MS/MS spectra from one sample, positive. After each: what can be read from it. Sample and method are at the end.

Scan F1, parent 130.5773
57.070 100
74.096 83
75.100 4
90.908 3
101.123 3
No formula scored well. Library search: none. The spectrum may be mixed. RT 1.7 min. Energy setting: 57.

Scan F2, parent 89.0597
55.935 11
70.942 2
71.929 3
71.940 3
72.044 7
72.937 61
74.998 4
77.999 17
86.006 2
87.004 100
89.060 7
Composition C4H9O2+; not identified further. Possibly formed in the source. Some main peaks are unassigned, so the spectrum may be mixed. RT 1.2 min. Energy setting: 57.

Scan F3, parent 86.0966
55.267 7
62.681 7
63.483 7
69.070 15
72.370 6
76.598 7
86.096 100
Composition C5H12N+; not identified further. This scan alone may not settle the call. RT 1.5 min. Energy setting: 57.

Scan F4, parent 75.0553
58.029 100 C2H4NO+ loss of NH3
58.073 10
60.817 7
69.137 7
75.055 26 C2H7N2O+ precursor
Ion C2H7N2O+, likely [M+H]+ of C2H6N2O; structure open. (p = 0.99). RT 1.6 min. Energy setting: 57.
Candidates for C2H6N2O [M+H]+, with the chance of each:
  0.27 Glycinamide, NCC(N)=O
  0.15 Methylurea, CNC(N)=O
  0.12 Acethydrazide, CC(=O)NN
  0.46 not listed

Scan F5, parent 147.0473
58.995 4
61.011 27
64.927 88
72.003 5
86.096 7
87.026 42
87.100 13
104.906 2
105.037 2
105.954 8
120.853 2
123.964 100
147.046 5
Composition C6H11O2S+; not identified further. This ion alone may not settle the call. Some main peaks are unassigned, so the spectrum may be mixed. The spectrum may be mixed. RT 2.6 min. Energy setting: 57.

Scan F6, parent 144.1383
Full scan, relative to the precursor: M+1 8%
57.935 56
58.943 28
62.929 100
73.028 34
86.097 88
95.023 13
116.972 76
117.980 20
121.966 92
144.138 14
Ion formula probably C8H18NO+. Some main peaks are unassigned, so the spectrum may be mixed. RT 2.5 min. Energy setting: 57.

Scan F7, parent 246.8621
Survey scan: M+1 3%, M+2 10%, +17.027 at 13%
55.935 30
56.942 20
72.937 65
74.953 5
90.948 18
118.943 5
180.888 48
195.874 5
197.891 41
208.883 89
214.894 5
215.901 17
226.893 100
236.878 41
Likely inorganic or metal-containing ion. (p = 0.80). RT 1.0 min. Energy setting: 57.

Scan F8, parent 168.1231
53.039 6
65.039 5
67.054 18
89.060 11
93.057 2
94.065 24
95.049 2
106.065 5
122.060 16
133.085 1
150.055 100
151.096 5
Ion formula probably C6H18NO4+. Some main peaks are unassigned, so the spectrum may be mixed. The spectrum may be mixed. RT 1.8 min. Energy setting: 57.

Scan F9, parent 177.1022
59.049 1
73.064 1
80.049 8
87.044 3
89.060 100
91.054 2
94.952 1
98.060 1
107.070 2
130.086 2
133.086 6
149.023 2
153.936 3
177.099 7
Ion formula probably C10H13N2O+. This ion alone may not settle the call. Some main peaks are unassigned, so the spectrum may be mixed. The spectrum may be mixed. RT 1.4 min. Energy setting: 57.

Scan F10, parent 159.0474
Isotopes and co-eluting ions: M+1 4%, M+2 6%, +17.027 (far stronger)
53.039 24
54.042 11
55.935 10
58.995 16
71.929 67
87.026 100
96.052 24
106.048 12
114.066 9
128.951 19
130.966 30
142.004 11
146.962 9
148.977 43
Composition C7H11O2S+; not identified further. This scan alone may not settle the call. Some main peaks are unassigned, so the spectrum may be mixed. RT 2.3 min. Energy setting: 57.

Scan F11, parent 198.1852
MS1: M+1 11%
55.018 1 C3H3O+
55.054 6 C4H7+
57.070 3 C4H9+
67.054 1 C5H7+
69.070 4 C5H9+
79.054 1 C6H7+
81.070 1 C6H9+
83.085 3 C6H11+
86.060 1 C4H8NO+
93.070 1 C7H9+
95.086 1 C7H11+
97.101 2 C7H13+
100.076 1 C5H10NO+ loss of C7H14
198.186 100 C12H24NO+ precursor
[M+H]+ of C12H23NO; a weak lead is Azacyclotridecan-2-one, O=C1CCCCCCCCCCCN1 or something close to it. (p = 0.50). RT 1.5 min. Energy setting: 57.
Candidates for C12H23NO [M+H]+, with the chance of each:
  0.39 Azacyclotridecan-2-one, O=C1CCCCCCCCCCCN1
  0.61 not listed

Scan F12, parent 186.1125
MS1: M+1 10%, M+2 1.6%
55.054 4 C4H7+
57.935 3
58.943 1
59.941 2
67.042 1
82.065 23 C5H8N+
83.049 4 C5H7O+
94.065 2 C6H8N+ loss of C3H8O3
100.076 2 C5H10NO+ loss of C4H6O2
114.956 1
116.972 2
117.979 2
118.984 1
186.112 100 C9H16NO3+ precursor
Ion C9H16NO3+, likely [M+H]+ of C9H15NO3; structure open. (p = 0.73). RT 1.2 min. Energy setting: 57.

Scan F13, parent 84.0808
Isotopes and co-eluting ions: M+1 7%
56.050 33 C3H6N+ loss of C2H4
70.918 26
84.081 100 C5H10N+ precursor
Ion C5H10N+, likely [M+H]+ of C5H9N; structure open. This scan alone may not settle the call. (p = 0.72). RT 2.1 min. Energy setting: 57.
Candidates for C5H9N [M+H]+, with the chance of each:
  0.25 Pentanenitrile, CCCCC#N
  0.75 not listed

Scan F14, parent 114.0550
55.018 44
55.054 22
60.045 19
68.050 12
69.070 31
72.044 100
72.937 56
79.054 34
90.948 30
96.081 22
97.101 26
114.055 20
Composition C5H8NO2+; not identified further. The spectrum may be mixed. RT 2.7 min. Energy setting: 57.

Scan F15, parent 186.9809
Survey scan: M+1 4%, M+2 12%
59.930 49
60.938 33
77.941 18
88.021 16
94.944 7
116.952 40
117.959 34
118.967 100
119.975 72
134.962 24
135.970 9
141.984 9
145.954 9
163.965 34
Likely inorganic or metal-containing ion. (p = 0.80). RT 1.9 min. Energy setting: 57.

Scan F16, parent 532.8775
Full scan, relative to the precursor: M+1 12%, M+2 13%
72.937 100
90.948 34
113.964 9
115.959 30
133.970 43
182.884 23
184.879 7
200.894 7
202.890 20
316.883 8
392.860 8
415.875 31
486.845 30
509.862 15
Likely inorganic or metal-containing ion. (p = 0.80). RT 1.3 min. Energy setting: 57.

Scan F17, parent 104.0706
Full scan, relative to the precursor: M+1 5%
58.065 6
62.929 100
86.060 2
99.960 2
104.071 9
Composition C4H10NO2+; not identified further. Possibly formed in the source. Some main peaks are unassigned, so the spectrum may be mixed. RT 1.3 min. Energy setting: 57.

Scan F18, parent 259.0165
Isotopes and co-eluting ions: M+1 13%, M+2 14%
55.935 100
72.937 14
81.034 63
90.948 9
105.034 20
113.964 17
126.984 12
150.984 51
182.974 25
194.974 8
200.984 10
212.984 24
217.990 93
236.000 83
Likely inorganic or metal-containing ion. (p = 0.80). RT 1.2 min. Energy setting: 57.

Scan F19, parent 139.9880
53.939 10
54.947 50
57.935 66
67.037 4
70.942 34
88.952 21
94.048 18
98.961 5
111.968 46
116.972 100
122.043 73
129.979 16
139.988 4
Likely inorganic or metal-containing ion. (p = 0.65) The spectrum may be mixed. RT 1.6 min. Energy setting: 57.

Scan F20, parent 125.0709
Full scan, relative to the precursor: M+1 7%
56.050 8 C3H6N+ loss of C3H3NO
83.060 100 C4H7N2+ loss of C2H2O
107.060 2
125.071 42 C6H9N2O+ precursor
Ion C6H9N2O+, likely [M+H]+ of C6H8N2O; structure open. (p = 0.79). RT 1.2 min. Energy setting: 57.

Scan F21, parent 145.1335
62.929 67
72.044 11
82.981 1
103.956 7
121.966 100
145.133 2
Composition C7H17N2O+; not identified further. This ion alone may not settle the call. Some main peaks are unassigned, so the spectrum may be mixed. The spectrum may be mixed. RT 1.1 min. Energy setting: 57.

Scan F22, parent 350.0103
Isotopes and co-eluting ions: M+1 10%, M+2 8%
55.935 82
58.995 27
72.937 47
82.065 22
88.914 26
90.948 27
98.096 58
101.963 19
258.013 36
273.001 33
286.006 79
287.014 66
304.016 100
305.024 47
By mass alone: 98.096 C6H12N+, 82.065 C5H8N+. No formula scored well. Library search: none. RT 2.2 min. Energy setting: 57.

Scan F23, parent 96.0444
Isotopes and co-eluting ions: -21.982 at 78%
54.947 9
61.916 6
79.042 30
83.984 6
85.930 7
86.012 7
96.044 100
Ion formula probably C5H6NO+. Possibly formed in the source. RT 2.3 min. Energy setting: 57.

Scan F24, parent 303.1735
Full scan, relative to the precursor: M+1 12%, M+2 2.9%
55.054 12 C4H7+
57.070 7 C4H9+
58.995 25 C2H3S+
67.054 6 C5H7+
69.070 12 C5H9+
81.070 12 C6H9+
87.026 8 C4H7S+
116.017 12 C4H6NOS+
116.053 12 C5H10NS+
142.159 17 C9H20N+
200.146 27 C11H22NS+
200.165 24 C11H22NO2+
286.147 31 C14H24NO3S+ loss of NH3
303.173 100 C14H27N2O3S+ precursor
[M+H]+ of C14H26N2O3S; a weak lead is 2-[(2-octyl-1,3-thiazolidine-4-carbonyl)amino]acetic acid, CCCCCCCCC1NC(C(=O)NCC(=O)O)CS1 or something close to it. Likely class: Carboxylic acids and derivatives. (p = 0.70). RT 1.3 min. Energy setting: 57.
Candidates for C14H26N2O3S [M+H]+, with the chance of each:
  0.70 2-[(2-octyl-1,3-thiazolidine-4-carbonyl)amino]acetic acid, CCCCCCCCC1NC(C(=O)NCC(=O)O)CS1
  0.30 not listed

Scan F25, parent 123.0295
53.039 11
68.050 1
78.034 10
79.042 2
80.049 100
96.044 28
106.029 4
By mass alone: 78.034 C5H4N+, 53.039 C4H5+. No formula scored well. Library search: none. The spectrum may be mixed. RT 1.4 min. Energy setting: 57.

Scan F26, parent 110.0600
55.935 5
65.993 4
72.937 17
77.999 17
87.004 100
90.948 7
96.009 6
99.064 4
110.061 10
Ion formula probably C6H8NO+. Some main peaks are unassigned, so the spectrum may be mixed. The spectrum may be mixed. RT 1.4 min. Energy setting: 57.

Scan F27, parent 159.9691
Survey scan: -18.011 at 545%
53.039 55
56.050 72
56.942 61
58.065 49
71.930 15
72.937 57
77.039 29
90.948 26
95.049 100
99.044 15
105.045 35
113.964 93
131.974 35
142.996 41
Likely iron adduct ion: FeC3H6NO3+. (p = 0.97). RT 2.0 min. Energy setting: 57.

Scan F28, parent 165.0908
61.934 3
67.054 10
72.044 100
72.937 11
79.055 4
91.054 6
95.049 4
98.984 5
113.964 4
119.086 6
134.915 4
Ion formula probably C10H13O2+. Some main peaks are unassigned, so the spectrum may be mixed. The spectrum may be mixed. RT 1.1 min. Energy setting: 57.

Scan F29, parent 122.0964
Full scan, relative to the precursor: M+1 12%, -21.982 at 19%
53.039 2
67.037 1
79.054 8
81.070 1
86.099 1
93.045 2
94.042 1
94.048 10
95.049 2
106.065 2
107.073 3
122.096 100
Ion C8H12N+, likely [M+H]+ of C8H11N; structure open. RT 1.8 min. Energy setting: 57.

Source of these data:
Source: Homo sapiens
Acquired on: Thermo Q Exactive HF hybrid Orbitrap
This injection: material: A549 cells; time: 4 days; treatment: mock infection (DMEM only); strain: A549; genotype: Human
Project: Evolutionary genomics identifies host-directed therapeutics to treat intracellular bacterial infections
